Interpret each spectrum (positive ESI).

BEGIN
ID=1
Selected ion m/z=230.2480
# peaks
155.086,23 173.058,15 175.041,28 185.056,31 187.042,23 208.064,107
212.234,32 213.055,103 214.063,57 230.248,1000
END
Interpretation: Ion formula probably C14H32NO+. Retention 350 s.

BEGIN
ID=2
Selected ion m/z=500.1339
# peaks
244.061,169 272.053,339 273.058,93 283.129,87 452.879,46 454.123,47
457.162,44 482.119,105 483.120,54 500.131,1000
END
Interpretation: Ion formula probably C28H22NO8+. Retention 357 s.
Fragment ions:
- m/z 244.061 C13H10NO4+
- m/z 482.119 C28H20NO7+ loss of H2O
- m/z 500.131 C28H22NO8+ precursor

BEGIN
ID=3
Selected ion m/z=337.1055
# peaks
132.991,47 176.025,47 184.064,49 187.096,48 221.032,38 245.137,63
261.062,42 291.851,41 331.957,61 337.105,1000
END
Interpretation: Ion formula probably C18H18NaO5+. Another ion of the same compound would help confirm this. Retention 333 s.

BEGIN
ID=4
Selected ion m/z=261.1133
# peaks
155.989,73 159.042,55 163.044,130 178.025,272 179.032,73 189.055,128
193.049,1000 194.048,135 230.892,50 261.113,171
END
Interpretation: C15H17O4+; most likely C15H16O4 as [M+H]+. No structure assigned. This scan alone may not settle the call. Retention 331 s.
Fragment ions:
- m/z 159.042 C10H7O2+ loss of C5H10O2
- m/z 189.055 C11H9O3+ loss of C4H8O
- m/z 193.049 C10H9O4+ loss of C5H8
- m/z 261.113 C15H17O4+ precursor
Chance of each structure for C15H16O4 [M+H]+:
- 5-hydroxy-7-methoxy-6-(3-methylbut-2-enyl)chromen-2-one, COc1cc2oc(=O)ccc2c(O)c1CC=C(C)C (0.15)
- none of these (0.85)

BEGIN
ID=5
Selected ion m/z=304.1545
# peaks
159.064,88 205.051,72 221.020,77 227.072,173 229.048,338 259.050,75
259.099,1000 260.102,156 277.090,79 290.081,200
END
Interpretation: Ion formula probably C17H22NO4+. Some main peaks are unassigned, so the spectrum may be mixed. Retention 350 s.

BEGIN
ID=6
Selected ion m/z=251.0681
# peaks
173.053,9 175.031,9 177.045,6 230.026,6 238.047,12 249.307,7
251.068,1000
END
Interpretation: Ion formula probably C14H12NaO3+. Another ion of the same compound would help confirm this. Retention 322 s.

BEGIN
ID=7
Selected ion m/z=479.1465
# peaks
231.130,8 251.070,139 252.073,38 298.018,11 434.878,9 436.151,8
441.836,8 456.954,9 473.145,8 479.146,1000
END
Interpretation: Ion formula C28H24NaO6+; adduct and structure open. This scan alone may not settle the call. Retention 360 s.

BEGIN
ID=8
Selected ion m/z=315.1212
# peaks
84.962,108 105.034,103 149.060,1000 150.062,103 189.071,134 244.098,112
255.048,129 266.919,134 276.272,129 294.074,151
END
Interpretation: Likely Diethylene glycol dibenzoate, O=C(OCCOCCOC(=O)c1ccccc1)c1ccccc1 (C18H18O5, [M+H]+). This scan alone may not settle the call. Retention 339 s.
Fragment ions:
- m/z 105.034 C7H5O+ benzoyl
- m/z 149.060 C9H9O2+ loss of C9H10O3
- m/z 189.071 C15H9+ loss of C3H10O5
Chance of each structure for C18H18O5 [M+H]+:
- Diethylene glycol dibenzoate, O=C(OCCOCCOC(=O)c1ccccc1)c1ccccc1 (0.76)
- none of these (0.24)

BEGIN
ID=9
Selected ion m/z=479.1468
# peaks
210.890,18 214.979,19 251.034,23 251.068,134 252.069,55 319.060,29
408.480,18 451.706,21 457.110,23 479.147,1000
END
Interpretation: Ion formula C28H24NaO6+; adduct and structure open. This scan alone may not settle the call. Retention 357 s.

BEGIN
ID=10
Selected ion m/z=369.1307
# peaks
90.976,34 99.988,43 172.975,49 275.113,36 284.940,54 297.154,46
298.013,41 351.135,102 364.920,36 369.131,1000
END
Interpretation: Ion formula probably C19H22NaO6+. This scan alone may not settle the call. Retention 353 s.

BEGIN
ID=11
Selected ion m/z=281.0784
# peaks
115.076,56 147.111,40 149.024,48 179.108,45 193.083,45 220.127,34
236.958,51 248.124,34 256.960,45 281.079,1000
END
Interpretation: Ion formula probably C15H14NaO4+. This scan alone may not settle the call. Retention 345 s.

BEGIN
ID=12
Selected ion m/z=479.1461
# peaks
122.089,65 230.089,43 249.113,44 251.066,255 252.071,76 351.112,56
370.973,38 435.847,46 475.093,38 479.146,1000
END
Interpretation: Ion formula probably C28H24NaO6+. This scan alone may not settle the call. Retention 353 s.

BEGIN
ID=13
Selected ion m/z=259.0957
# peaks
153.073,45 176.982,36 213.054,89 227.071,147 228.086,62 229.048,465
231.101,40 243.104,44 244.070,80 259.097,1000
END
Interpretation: [M+H]+ of C15H14O4; a weak lead is Xanthoxyletin, COc1c2c(cc3oc(=O)ccc13)OC(C)(C)C=C2 or something close to it. This scan alone may not settle the call. Retention 382 s.
Fragment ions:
- m/z 213.054 C13H9O3+ loss of C2H6O
- m/z 227.071 C14H11O3+ loss of CH4O
- m/z 229.048 C13H9O4+ loss of C2H6
- m/z 231.101 C14H15O3+ loss of CO
- m/z 259.097 C15H15O4+ precursor
Chance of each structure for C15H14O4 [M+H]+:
- Xanthoxyletin, COc1c2c(cc3oc(=O)ccc13)OC(C)(C)C=C2 (0.19)
- 9-methoxy-8,8-dimethylpyrano[2,3-f]chromen-2-one, COC1=Cc2c(ccc3ccc(=O)oc23)OC1(C)C (0.10)
- 6-methoxy-8,8-dimethyl-2H,8H-pyrano[3,2-g]chromen-2-one, COC1=CC(C)(C)Oc2cc3oc(=O)ccc3cc21 (0.05)
- 5-Methoxyseselin, COc1cc2c(c3oc(=O)ccc13)C=CC(C)(C)O2 (0.04)
- Alloxanthoxyletin, COc1cc2oc(=O)ccc2c2c1C=CC(C)(C)O2 (0.04)
- none of these (0.58)

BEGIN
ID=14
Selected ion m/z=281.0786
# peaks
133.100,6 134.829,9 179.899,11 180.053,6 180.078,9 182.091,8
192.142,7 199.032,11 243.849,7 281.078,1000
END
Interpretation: Ion formula probably C15H14NaO4+. This scan alone may not settle the call. Retention 348 s.

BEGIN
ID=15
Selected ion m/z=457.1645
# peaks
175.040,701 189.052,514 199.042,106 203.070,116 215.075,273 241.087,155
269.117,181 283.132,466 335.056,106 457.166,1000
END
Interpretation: Formula: undetermined. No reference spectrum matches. Retention 360 s.

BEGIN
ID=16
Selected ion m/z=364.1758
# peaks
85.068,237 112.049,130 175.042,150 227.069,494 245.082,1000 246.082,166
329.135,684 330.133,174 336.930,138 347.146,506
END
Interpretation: C19H26NO6+; most likely C19H22O6 as [M+NH4]+. No structure assigned. Class: Coumarins and derivatives. Retention 357 s.
Fragment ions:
- m/z 245.082 C14H13O4+ loss of C5H13NO2
- m/z 329.135 C19H21O5+ loss of H2O + NH3
- m/z 330.133 C18H20NO5+ loss of CH6O
- m/z 347.146 C19H23O6+ loss of NH3
Chance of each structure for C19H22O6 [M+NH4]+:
- CC(C)CC(=O)OC1C(O)c2c(ccc3ccc(=O)oc23)OC1(C)C (0.09)
- CC(C)CC(=O)OC1c2c(ccc3ccc(=O)oc23)OC(C)(C)C1O (0.08)
- CCC(C)C(=O)OC1C(O)c2c(ccc3ccc(=O)oc23)OC1(C)C (0.04)
- CCC(C)C(=O)OC1c2c(ccc3ccc(=O)oc23)OC(C)(C)C1O (0.03)
- none of these (0.76)

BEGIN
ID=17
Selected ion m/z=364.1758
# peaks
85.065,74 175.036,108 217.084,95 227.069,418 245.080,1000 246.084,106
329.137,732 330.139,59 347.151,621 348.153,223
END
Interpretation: [M+NH4]+ of C19H22O6; a weak lead is CC(C)CC(=O)OC1C(O)c2c(ccc3ccc(=O)oc23)OC1(C)C or something close to it. Class: Coumarins and derivatives. Retention 356 s.
Fragment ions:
- m/z 85.065 C5H9O+
- m/z 217.084 C13H13O3+ loss of C6H13NO3
- m/z 245.080 C14H13O4+ loss of C5H13NO2
- m/z 329.137 C19H21O5+ loss of H2O + NH3
- m/z 347.151 C19H23O6+ loss of NH3
Chance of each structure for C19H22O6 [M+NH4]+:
- CC(C)CC(=O)OC1C(O)c2c(ccc3ccc(=O)oc23)OC1(C)C (0.34)
- CC(C)CC(=O)OC1c2c(ccc3ccc(=O)oc23)OC(C)(C)C1O (0.08)
- CCC(C)C(=O)OC1C(O)c2c(ccc3ccc(=O)oc23)OC1(C)C (0.06)
- CCC(C)C(=O)OC1c2c(ccc3ccc(=O)oc23)OC(C)(C)C1O (0.03)
- none of these (0.49)

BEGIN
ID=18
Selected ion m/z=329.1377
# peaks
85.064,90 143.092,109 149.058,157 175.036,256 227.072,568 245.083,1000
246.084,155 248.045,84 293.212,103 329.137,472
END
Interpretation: C19H21O5+; most likely C19H20O5 as [M+H]+. No structure assigned. Class: Coumarins and derivatives. Retention 357 s.
Fragment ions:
- m/z 85.064 C5H9O+
- m/z 149.058 C9H9O2+ loss of C10H12O3
- m/z 227.072 C14H11O3+ loss of C5H10O2
- m/z 245.083 C14H13O4+ loss of C5H8O
- m/z 329.137 C19H21O5+ precursor
Chance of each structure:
- CC1(C)Oc2ccc3ccc(=O)oc3c2C(O)C1OC1CCCCO1 as [M+H-H2O]+ (0.05)
- C=C(C)C1OC1c1c(OCC2OC2(C)C)ccc2ccc(=O)oc12 as [M+H]+ (0.03)
- CC(C)CC(=O)OC1C(O)c2c(ccc3ccc(=O)oc23)OC1(C)C as [M+H-H2O]+ (0.03)
- none of these (0.89)

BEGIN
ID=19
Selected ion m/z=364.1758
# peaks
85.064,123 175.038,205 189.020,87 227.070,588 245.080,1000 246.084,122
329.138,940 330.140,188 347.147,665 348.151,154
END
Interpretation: [M+NH4]+ of C19H22O6; a weak lead is CC(C)CC(=O)OC1C(O)c2c(ccc3ccc(=O)oc23)OC1(C)C or something close to it. Class: Coumarins and derivatives. Retention 355 s.
Fragment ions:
- m/z 85.064 C5H9O+
- m/z 175.038 C10H7O3+ loss of C9H19NO3
- m/z 245.080 C14H13O4+ loss of C5H13NO2
- m/z 329.138 C19H21O5+ loss of H2O + NH3
- m/z 347.147 C19H23O6+ loss of NH3
Chance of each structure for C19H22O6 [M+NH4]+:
- CC(C)CC(=O)OC1C(O)c2c(ccc3ccc(=O)oc23)OC1(C)C (0.34)
- CC(C)CC(=O)OC1c2c(ccc3ccc(=O)oc23)OC(C)(C)C1O (0.08)
- CCC(C)C(=O)OC1C(O)c2c(ccc3ccc(=O)oc23)OC1(C)C (0.06)
- CCC(C)C(=O)OC1c2c(ccc3ccc(=O)oc23)OC(C)(C)C1O (0.03)
- none of these (0.49)

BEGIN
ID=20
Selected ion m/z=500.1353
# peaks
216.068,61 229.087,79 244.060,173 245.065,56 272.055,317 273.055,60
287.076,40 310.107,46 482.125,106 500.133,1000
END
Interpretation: C28H22NO8+; most likely C28H21NO8 as [M+H]+. No structure assigned. This scan alone may not settle the call. Retention 355 s.
Fragment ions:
- m/z 229.087 C14H13O3+
- m/z 244.060 C13H10NO4+
- m/z 272.055 C14H10NO5+
- m/z 310.107 C18H16NO4+ loss of C10H6O4
- m/z 482.125 C28H20NO7+ loss of H2O
- m/z 500.133 C28H22NO8+ precursor
Chance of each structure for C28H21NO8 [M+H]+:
- COc1cc(O)c2c(=O)c3ccc4c(c3[nH]c2c1)OCC(C)(C=Cc1c(O)ccc2ccc(=O)oc12)O4 (in silico) (0.06)
- Cn1c2cc(O)cc(O)c2c(=O)c2ccc3c(c21)OCC(C)(C=Cc1c(O)ccc2ccc(=O)oc12)O3 (in silico) (0.04)
- none of these (0.90)

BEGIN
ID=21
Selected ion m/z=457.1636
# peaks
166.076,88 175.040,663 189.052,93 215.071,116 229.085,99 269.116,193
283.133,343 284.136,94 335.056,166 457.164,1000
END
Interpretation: Ion formula probably C28H25O6+. Another ion of the same compound would help confirm this. Retention 358 s.
Fragment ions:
- m/z 215.071 C13H11O3+
- m/z 229.085 C14H13O3+
- m/z 269.116 C17H17O3+ loss of C11H8O3
- m/z 283.133 C18H19O3+ loss of C10H6O3
- m/z 335.056 C19H11O6+ loss of C9H14
- m/z 457.164 C28H25O6+ precursor

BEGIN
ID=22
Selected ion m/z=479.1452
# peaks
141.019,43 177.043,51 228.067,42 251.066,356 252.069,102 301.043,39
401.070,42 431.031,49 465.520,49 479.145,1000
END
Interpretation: Ion formula C28H24NaO6+; adduct and structure open. This scan alone may not settle the call. Retention 354 s.

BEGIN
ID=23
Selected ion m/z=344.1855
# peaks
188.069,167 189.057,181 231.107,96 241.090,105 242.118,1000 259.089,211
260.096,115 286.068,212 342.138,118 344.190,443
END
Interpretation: Ion formula probably C20H26NO4+. Retention 331 s.
Fragment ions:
- m/z 188.069 C11H10NO2+ loss of C9H16O2
- m/z 242.118 C15H16NO2+ loss of C5H10O2

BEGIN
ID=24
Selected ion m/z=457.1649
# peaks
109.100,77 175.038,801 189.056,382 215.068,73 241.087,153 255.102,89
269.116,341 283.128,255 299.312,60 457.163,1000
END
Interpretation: Ion formula probably C28H25O6+. Another ion of the same compound would help confirm this. Retention 359 s.
Fragment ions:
- m/z 109.100 C8H13+
- m/z 175.038 C10H7O3+
- m/z 189.056 C11H9O3+
- m/z 215.068 C13H11O3+
- m/z 241.087 C15H13O3+
- m/z 255.102 C16H15O3+
- m/z 269.116 C17H17O3+ loss of C11H8O3
- m/z 457.163 C28H25O6+ precursor

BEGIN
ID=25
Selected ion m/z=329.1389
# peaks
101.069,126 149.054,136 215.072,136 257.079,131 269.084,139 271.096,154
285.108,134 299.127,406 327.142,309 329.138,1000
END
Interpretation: Ion formula probably C19H21O5+. This scan alone may not settle the call. Retention 343 s.

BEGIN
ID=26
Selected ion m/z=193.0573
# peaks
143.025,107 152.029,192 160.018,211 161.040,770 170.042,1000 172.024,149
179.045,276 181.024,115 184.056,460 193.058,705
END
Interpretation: Likely calcium adduct ion: CaC6H17O2S+. Retention 328 s.

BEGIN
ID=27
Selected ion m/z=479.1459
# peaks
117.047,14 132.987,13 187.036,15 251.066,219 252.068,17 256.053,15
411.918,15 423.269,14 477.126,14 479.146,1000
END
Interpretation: Ion formula C28H24NaO6+; adduct and structure open. This scan alone may not settle the call. Retention 358 s.
Fragment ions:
- m/z 187.036 C9H8NaO3+
- m/z 251.066 C14H12NaO3+
- m/z 479.146 C28H24NaO6+ precursor

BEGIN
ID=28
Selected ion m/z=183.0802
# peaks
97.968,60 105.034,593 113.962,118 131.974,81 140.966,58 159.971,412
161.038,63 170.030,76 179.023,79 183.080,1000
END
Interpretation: [M+H]+ of C13H10O: Benzophenone, O=C(c1ccccc1)c1ccccc1. Retention 340 s.

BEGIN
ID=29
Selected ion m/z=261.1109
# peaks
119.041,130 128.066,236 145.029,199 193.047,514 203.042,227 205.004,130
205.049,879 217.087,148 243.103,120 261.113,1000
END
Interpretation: Ion formula C15H17O4+; adduct and structure open. This scan alone may not settle the call. Retention 334 s.

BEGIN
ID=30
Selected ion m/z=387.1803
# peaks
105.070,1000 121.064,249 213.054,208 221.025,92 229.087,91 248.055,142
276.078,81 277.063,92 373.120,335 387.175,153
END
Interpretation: C22H27O6+; most likely C22H26O6 as [M+H]+. No structure assigned. Retention 323 s.
Fragment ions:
- m/z 105.070 C8H9+
- m/z 121.064 C8H9O+
- m/z 213.054 C13H9O3+ loss of C9H18O3
- m/z 229.087 C14H13O3+ loss of C8H14O3
Chance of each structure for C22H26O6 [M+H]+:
- Cc1ccc(C2OC3COC(c4ccc(C)cc4)OC3C(C(O)CO)O2)cc1 (0.44)
- Cc1cccc(C2OC3COC(c4cccc(C)c4)OC3C(C(O)CO)O2)c1 (0.07)
- Cc1ccc(C2OC3COC(c4ccccc4C)OC3C(C(O)CO)O2)cc1 (0.07)
- Cc1ccccc1C1OC2COC(c3ccccc3C)OC2C(C(O)CO)O1 (0.04)
- none of these (0.38)

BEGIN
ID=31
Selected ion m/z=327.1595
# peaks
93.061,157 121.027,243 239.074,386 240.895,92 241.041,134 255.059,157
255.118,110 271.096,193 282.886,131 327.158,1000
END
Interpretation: Ion formula probably C20H23O4+. Retention 338 s.

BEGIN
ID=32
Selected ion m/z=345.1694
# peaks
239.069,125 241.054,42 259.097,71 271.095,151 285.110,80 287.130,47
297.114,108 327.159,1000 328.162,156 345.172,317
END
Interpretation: C20H25O5+; most likely C20H24O5 as [M+H]+. No structure assigned. Retention 335 s.
Fragment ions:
- m/z 259.097 C15H15O4+ loss of C5H10O
- m/z 271.095 C16H15O4+ loss of C4H10O
- m/z 285.110 C17H17O4+ loss of C3H8O
- m/z 297.114 C18H17O4+ loss of C2H8O
- m/z 327.159 C20H23O4+ loss of H2O
- m/z 345.172 C20H25O5+ precursor

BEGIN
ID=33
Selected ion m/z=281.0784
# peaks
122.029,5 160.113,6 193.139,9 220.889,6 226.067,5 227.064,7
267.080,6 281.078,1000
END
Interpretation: Ion formula C15H14NaO4+; adduct and structure open. Another ion of the same compound would help confirm this. Retention 346 s.

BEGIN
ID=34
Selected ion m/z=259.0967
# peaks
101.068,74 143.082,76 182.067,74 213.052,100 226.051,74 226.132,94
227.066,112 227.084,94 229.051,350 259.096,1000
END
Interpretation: [M+H]+ of C15H14O4; a weak lead is Xanthoxyletin, COc1c2c(cc3oc(=O)ccc13)OC(C)(C)C=C2 or something close to it. Retention 340 s.

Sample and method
Species: Citrus sinensis
Instrument: maXis 4G
Preparation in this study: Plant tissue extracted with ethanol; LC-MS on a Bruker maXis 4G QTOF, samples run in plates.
Hlb disease rating: 3
Health: Sick
Genotype: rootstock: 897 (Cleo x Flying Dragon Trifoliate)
Material: Roots
Strain: Ruby Red
Dataset: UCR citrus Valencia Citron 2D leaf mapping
